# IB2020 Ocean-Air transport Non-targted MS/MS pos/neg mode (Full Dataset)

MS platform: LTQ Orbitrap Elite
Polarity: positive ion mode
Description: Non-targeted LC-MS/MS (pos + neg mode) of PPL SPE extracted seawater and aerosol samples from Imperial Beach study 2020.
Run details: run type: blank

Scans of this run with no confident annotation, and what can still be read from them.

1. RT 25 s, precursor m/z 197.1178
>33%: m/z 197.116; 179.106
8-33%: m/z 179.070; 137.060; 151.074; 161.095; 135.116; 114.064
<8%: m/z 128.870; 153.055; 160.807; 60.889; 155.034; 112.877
[M+H]+ of C11H16O3; probably Loliolide, CC1(C)CC(O)CC2(C)OC(=O)C=C12 or a near isomer. (p = 0.77).
Ranked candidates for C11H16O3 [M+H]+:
Loliolide, CC1(C)CC(O)CC2(C)OC(=O)C=C12 (0.43)
something else (0.57)

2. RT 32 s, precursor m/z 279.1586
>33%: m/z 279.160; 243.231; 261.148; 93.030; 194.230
Ion formula probably C16H23O4+.

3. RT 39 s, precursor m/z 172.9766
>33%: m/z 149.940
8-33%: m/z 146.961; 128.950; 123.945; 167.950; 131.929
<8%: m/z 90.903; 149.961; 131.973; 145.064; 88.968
Likely inorganic or metal-containing ion. (p = 0.80)

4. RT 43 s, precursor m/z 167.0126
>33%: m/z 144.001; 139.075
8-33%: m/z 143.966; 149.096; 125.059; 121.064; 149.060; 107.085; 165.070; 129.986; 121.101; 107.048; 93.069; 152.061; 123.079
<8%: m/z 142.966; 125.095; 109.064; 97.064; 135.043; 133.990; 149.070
Likely inorganic or metal-containing ion. This scan alone may not settle the call. (p = 0.73)

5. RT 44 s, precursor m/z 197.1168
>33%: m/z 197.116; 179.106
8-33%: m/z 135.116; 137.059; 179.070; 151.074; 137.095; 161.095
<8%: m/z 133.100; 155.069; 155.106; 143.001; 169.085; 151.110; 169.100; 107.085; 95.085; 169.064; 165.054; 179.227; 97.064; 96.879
Main product ions: 179.106 C11H15O2+, 135.116 C10H15+. [M+H]+ of C11H16O3; probably Loliolide, CC1(C)CC(O)CC2(C)OC(=O)C=C12 or a near isomer. (p = 0.82).
Ranked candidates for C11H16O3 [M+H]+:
Loliolide, CC1(C)CC(O)CC2(C)OC(=O)C=C12 (0.42)
something else (0.58)

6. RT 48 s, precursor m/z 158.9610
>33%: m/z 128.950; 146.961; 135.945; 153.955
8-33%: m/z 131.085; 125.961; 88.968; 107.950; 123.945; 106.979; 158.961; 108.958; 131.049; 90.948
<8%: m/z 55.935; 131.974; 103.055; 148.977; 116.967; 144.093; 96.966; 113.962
Likely inorganic or metal-containing ion. (p = 0.80)

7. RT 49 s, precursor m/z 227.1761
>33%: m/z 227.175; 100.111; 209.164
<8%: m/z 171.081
Assigned ions: 209.164 C12H21N2O+, 100.111 C6H14N+. Tentatively 1,8-diazacyclotetradecane-2,7-dione, O=C1CCCCC(=O)NCCCCCCN1 (C12H22N2O2, [M+H]+). (p = 0.63).
Ranked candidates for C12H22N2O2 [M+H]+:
1,8-diazacyclotetradecane-2,7-dione, O=C1CCCCC(=O)NCCCCCCN1 (0.63)
something else (0.37)

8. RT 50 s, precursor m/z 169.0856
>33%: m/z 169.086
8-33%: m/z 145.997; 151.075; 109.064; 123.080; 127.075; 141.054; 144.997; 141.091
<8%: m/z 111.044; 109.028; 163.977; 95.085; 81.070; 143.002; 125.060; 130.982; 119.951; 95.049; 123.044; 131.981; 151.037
Main product ions: 151.075 C9H11O2+, 123.080 C8H11O+, 109.064 C7H9O+. Likely formula C9H12O3 ([M+H]+, ion C9H13O3+). (p = 0.79)
